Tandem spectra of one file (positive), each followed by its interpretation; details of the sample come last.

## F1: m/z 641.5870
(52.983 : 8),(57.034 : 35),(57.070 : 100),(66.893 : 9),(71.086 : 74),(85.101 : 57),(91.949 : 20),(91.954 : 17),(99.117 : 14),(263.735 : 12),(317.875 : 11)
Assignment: By mass alone: 99.117 C7H15+, 85.101 C6H13+, 71.086 C5H11+, 57.070 C4H9+, 57.034 C3H5O+. Formula candidates: C43H77O3+ (score 0.49, explains 63%). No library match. RT 15.1 min. Energy setting: 27.5.

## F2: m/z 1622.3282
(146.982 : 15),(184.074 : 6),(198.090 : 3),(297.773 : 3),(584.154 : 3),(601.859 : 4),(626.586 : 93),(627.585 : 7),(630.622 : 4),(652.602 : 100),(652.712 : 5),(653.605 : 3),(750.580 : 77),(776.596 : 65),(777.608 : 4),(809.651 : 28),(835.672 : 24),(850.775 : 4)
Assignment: Tentative composition C94H183N4O12P2+. Another ion of the same compound would help confirm this. Some main peaks are unassigned, so the spectrum may be mixed. RT 15.1 min. Energy setting: 27.5.

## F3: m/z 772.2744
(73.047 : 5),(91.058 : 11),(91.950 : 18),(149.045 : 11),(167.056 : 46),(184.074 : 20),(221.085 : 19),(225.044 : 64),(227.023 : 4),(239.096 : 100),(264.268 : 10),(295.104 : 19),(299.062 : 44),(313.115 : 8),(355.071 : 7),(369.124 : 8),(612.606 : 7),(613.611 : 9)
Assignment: Likely siloxane background ion. RT 15.1 min. Energy setting: 27.5.

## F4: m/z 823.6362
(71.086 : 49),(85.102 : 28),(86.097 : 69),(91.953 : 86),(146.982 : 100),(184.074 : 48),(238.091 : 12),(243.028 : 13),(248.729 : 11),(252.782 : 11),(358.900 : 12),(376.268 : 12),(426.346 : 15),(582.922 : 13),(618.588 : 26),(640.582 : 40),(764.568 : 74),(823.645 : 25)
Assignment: Tentatively the lipid PC O-38:2 (C46H90NO7P, [M+Na]+). What was isolated is the M+1 isotope of that ion. RT 15.2 min. Energy setting: 27.5.

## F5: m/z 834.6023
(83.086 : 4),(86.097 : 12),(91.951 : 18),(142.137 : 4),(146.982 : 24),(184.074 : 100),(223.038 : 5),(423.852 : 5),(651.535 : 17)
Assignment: Likely the lipid PC 40:6 (C48H84NO8P, [M+H]+). The spectrum may be mixed. RT 15.2 min. Energy setting: 27.5.
Peak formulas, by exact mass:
- 83.086 C6H11+
- 86.097 C5H12N+
- 184.074 C5H15NO4P+

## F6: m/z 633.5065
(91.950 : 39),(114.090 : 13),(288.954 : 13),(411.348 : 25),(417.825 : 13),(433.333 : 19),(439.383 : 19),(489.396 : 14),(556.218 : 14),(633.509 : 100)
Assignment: Tentative composition C37H70NaO6+. RT 15.1 min. Energy setting: 27.5.

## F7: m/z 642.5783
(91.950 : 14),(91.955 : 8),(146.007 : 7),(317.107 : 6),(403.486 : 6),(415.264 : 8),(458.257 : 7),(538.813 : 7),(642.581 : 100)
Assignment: Ion formula C40H77NNaO3+; adduct and structure open. Another ion of the same compound would help confirm this. RT 15.0 min. Energy setting: 27.5.

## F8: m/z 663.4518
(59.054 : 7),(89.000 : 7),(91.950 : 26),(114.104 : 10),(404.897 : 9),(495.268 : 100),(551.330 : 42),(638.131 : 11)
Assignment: Likely Tris(2,4-di-tert-butylphenyl)phosphate, CC(C)(C)c1ccc(OP(=O)(Oc2ccc(C(C)(C)C)cc2C(C)(C)C)Oc2ccc(C(C)(C)C)cc2C(C)(C)C)c(C(C)(C)C)c1 or a close isomer (C42H63O4P, [M+H]+). RT 15.1 min. Energy setting: 27.5.
Peak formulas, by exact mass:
- 495.268 C30H40O4P+
- 551.330 C34H48O4P+
Possible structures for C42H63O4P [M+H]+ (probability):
- Tris(2,4-di-tert-butylphenyl)phosphate, CC(C)(C)c1ccc(OP(=O)(Oc2ccc(C(C)(C)C)cc2C(C)(C)C)Oc2ccc(C(C)(C)C)cc2C(C)(C)C)c(C(C)(C)C)c1 (0.37)
- tris(3,5-ditert-butylphenyl) phosphate, CC(C)(C)c1cc(OP(=O)(Oc2cc(C(C)(C)C)cc(C(C)(C)C)c2)Oc2cc(C(C)(C)C)cc(C(C)(C)C)c2)cc(C(C)(C)C)c1 (0.04)
- other (0.59)

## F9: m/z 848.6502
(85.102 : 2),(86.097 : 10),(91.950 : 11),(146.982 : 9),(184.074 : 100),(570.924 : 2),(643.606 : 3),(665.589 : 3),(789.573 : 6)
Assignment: Ion C50H91NO7P+, likely [M+H]+ of C50H90NO7P; structure open. RT 15.1 min. Energy setting: 27.5.
Peak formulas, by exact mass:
- 86.097 C5H12N+
- 184.074 C5H15NO4P+

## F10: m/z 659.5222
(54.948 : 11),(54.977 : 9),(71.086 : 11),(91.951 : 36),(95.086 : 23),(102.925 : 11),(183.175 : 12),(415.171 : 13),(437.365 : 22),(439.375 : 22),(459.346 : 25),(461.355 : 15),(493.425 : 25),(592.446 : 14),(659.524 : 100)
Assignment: Ion formula C39H72NaO6+; adduct and structure open. Another ion of the same compound would help confirm this. RT 15.1 min. Energy setting: 27.5.
Peak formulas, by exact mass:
- 71.086 C5H11+
- 95.086 C7H11+
- 183.175 C12H23O+
- 439.375 C25H52NaO4+
- 459.346 C27H48NaO4+
- 659.524 precursor

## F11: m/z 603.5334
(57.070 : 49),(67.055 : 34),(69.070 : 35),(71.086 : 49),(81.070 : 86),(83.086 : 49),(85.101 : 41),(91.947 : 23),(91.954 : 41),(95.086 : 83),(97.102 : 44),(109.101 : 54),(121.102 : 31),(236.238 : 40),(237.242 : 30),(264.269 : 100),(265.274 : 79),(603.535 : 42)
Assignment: Ion formula C39H71O4+; adduct and structure open. Likely class: Glycerolipids. RT 15.0 min. Energy setting: 27.5.
Peak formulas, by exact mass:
- 57.070 C4H9+
- 67.055 C5H7+
- 69.070 C5H9+
- 71.086 C5H11+
- 81.070 C6H9+
- 83.086 C6H11+
- 85.101 C6H13+
- 95.086 C7H11+
- 97.102 C7H13+
- 109.101 C8H13+
- 121.102 C9H13+
- 603.535 precursor

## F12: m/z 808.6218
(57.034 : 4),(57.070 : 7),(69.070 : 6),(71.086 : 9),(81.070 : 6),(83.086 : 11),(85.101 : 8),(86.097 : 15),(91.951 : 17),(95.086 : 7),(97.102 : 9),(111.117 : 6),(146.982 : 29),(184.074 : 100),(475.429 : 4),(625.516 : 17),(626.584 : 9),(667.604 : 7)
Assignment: Tentative composition C45H88NNaO7P+. Another ion of the same compound would help confirm this. The spectrum may be mixed. RT 15.1 min. Energy setting: 27.5.
Peak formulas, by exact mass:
- 57.070 C4H9+
- 69.070 C5H9+
- 71.086 C5H11+
- 81.070 C6H9+
- 83.086 C6H11+
- 85.101 C6H13+
- 86.097 C5H12N+
- 95.086 C7H11+
- 97.102 C7H13+
- 111.117 C8H15+
- 146.982 C2H5NaO4P+
- 475.429 C28H60O3P+
- 667.604 C43H80NaO3+

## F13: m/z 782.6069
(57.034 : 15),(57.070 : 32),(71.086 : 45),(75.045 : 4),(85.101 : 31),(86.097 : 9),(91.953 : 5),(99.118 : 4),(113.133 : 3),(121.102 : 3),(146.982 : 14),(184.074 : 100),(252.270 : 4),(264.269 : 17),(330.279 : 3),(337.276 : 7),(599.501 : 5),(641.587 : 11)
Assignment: Precursor loses C2H8NO4P to 641.587. By mass alone: 86.097 C5H12N+, 85.101 C6H13+, 71.086 C5H11+, 57.070 C4H9+, 57.034 C3H5O+. No confident formula. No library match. RT 15.1 min. Energy setting: 27.5.

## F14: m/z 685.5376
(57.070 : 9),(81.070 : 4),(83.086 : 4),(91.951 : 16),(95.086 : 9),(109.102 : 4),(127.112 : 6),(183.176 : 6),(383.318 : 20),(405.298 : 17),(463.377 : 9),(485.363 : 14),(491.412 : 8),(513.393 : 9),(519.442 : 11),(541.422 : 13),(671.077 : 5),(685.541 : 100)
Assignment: Tentative composition C41H74NaO6+. RT 15.3 min. Energy setting: 27.5.
Peak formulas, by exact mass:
- 57.070 C4H9+
- 81.070 C6H9+
- 83.086 C6H11+
- 95.086 C7H11+
- 109.102 C8H13+
- 127.112 C8H15O+
- 183.176 C12H23O+
- 485.363 C29H50NaO4+
- 513.393 C31H54NaO4+
- 541.422 C33H58NaO4+
- 685.541 precursor

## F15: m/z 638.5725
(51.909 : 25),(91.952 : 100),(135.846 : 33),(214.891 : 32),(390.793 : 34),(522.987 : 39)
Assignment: Likely inorganic or metal-containing ion. RT 15.1 min. Energy setting: 27.5.

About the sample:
Organism: Mus musculus
Instrument: Thermo Q Exactive Orbitrap
Medium: linoleic acid-enriched diet
Material: blood plasma
Treatment: dimethyl fumarate
Sample metadata: diet: LA; sample source: Plasma; chromatography: Reversed phase; Thermo Acclaim C30 (150 x 2.1mm,3um)
Title: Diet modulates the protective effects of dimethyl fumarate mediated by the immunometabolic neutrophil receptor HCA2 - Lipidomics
